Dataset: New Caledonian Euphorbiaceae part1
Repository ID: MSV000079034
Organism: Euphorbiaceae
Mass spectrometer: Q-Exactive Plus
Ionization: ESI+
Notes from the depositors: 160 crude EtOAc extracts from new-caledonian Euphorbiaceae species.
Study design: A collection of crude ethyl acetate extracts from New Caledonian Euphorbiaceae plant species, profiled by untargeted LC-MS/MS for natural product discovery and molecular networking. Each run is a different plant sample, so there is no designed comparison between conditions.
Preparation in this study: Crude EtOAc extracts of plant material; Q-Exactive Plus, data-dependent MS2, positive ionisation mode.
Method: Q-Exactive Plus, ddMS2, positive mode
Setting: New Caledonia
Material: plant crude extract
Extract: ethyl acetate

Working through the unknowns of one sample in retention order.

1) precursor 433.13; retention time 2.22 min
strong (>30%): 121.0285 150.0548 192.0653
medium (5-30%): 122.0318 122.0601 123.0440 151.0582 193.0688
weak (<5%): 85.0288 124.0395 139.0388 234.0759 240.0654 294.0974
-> Small ions: 123.0440 C7H7O2+, 122.0601 C7H8NO+.

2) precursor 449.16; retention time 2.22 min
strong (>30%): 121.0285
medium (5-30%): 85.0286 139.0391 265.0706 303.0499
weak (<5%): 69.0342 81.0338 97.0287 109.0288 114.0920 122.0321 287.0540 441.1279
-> Small ions: 139.0391 C7H7O3+, 85.0286 C4H5O2+.

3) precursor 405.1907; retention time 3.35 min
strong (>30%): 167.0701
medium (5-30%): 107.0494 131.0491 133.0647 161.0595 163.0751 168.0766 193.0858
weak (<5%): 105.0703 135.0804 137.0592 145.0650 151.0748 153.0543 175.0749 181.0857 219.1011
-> Small ions: 168.0766 C7H10N3O2+, 107.0494 C7H7O+. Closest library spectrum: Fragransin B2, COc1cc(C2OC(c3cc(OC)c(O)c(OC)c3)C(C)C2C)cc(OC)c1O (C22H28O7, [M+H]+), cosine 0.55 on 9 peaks; too weak to name it.

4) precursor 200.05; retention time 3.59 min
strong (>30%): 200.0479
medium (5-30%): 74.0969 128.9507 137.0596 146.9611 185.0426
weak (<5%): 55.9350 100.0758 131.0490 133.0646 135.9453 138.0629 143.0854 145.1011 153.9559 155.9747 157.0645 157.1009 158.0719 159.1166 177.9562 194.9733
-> Small ions: 100.0758 C5H10NO+.

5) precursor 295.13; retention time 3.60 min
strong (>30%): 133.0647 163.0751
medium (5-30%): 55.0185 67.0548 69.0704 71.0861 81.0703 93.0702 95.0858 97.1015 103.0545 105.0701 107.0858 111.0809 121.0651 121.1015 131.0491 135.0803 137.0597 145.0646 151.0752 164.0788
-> Small ions: 145.0646 C10H9O+, 135.0803 C9H11O+, 121.0651 C8H9O+, 111.0809 C7H11O+, 107.0858 C8H11+, 105.0701 C8H9+, 103.0545 C8H7+, 97.1015 C7H13+, 95.0858 C7H11+, 93.0702 C7H9+, 81.0703 C6H9+, 71.0861 C5H11+, 69.0704 C5H9+, 67.0548 C5H7+, 55.0185 C3H3O+.

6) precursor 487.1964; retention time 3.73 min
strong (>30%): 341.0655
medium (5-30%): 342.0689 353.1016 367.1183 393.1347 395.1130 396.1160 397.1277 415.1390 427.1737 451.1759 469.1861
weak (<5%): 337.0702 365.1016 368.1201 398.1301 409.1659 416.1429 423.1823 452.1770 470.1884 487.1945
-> Unassigned.

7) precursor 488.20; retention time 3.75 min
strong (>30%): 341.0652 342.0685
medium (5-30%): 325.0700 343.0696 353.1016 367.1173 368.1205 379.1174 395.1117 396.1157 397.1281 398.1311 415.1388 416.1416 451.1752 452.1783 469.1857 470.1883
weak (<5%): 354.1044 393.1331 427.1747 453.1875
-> Best ion formula, uncertain: C26H31O9+. The selected precursor is its M+1 isotope peak. Estimated probability 0.86.

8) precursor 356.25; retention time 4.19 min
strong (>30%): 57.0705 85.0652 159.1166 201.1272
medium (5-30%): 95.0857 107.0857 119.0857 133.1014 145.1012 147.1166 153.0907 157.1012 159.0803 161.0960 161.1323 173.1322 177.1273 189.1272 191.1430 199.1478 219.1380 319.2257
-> Best ion formula, uncertain: C20H35O5+. The selected precursor is its M+1 isotope peak. Estimated probability 0.78.
